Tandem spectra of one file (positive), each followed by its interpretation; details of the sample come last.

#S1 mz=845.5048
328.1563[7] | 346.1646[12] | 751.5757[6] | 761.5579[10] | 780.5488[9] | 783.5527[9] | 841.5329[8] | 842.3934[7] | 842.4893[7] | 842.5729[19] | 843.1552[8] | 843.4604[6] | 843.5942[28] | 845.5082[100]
Tentative composition C46H79KO9P+. Another ion of the same compound would help confirm this. Eluted at 9.3 min.

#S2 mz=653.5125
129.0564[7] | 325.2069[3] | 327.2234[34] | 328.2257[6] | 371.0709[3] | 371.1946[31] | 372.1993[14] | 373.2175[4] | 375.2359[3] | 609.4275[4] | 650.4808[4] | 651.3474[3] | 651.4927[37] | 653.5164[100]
Tentative composition C40H70NaO5+. Another ion of the same compound would help confirm this. Eluted at 9.4 min.

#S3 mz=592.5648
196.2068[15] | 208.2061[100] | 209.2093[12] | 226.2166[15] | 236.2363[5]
A weak lead: Cer 38:2;O2, C38H73NO3, [M+H]+. Eluted at 10.0 min.
Peaks:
196.2068 C13H26N+
208.2061 C14H26N+
226.2166 C14H28NO+
236.2363 C16H30N+

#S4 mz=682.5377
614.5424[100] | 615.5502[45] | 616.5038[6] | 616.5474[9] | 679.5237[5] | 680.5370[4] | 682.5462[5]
Likely inorganic or metal-containing ion. Eluted at 10.0 min.

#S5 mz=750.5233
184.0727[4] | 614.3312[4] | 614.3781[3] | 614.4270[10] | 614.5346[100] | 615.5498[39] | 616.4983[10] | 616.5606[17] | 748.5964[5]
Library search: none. Ranked ion formulas (unconfirmed): C39H77NO10P+ (score 0.17, explains 64%). Eluted at 10.0 min.

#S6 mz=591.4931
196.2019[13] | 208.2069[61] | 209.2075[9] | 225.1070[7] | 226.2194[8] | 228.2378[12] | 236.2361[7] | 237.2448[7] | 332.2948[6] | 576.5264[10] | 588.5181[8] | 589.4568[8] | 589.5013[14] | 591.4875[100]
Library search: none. Ranked ion formulas (unconfirmed): C32H67N2O7+ (score 0.09, explains 42%). Eluted at 10.2 min.

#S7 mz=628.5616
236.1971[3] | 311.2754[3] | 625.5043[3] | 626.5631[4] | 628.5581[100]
Tentative composition C39H75NNaO3+. Another ion of the same compound would help confirm this. Eluted at 10.3 min.

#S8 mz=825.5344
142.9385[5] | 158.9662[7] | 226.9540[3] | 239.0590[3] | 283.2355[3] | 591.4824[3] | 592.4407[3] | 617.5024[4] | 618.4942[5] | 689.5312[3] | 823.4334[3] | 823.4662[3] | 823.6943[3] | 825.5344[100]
Tentative composition C47H79NaO8P+. Another ion of the same compound would help confirm this. Eluted at 10.3 min.

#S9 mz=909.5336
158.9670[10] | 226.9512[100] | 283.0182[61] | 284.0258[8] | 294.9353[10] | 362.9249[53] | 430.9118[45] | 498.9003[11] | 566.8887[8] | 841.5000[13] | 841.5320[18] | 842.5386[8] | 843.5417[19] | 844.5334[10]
Ion formula C47H83NaO13P+; adduct and structure open. Some main peaks are unassigned, so the spectrum may be mixed. Eluted at 12.2 min.

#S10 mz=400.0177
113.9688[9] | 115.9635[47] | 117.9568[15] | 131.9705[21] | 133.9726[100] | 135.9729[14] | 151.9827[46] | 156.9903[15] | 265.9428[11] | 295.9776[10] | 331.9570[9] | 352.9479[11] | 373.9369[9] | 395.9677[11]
Likely inorganic or metal-containing ion. Eluted at 12.6 min.

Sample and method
Source given for the study: animalia
Acquired on: maXis
Preparation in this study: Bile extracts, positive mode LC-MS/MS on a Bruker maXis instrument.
Material: bile
Method: positive mode LC-MS/MS, maXis
Dataset: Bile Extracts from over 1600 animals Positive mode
Keywords: Bile Acids, Animals, Bile Salts
MassIVE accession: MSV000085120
